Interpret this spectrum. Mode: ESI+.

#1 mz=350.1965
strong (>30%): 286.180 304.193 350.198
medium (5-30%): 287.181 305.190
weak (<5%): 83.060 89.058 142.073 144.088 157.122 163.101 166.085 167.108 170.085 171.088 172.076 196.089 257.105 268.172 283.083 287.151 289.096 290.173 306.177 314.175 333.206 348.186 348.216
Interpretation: Mass differences fit CH2O2 to 304.193, CH2O2 + H2O to 286.180. Fragments: 304.193 C18H26NO3+, 286.180 C18H24NO2+, 268.172 C18H22NO+, 157.122 C9H17O2+. Best ion formula, uncertain: C19H28NO5+. Elutes at 3.2 min.

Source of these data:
Source: Homo sapiens
Acquired on: maXis
Clinical group: deceased
Method: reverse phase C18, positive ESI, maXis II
Material: skin swab
Extract: 80% methanol
Treatment: decomposition of donor body outdoors
Dataset: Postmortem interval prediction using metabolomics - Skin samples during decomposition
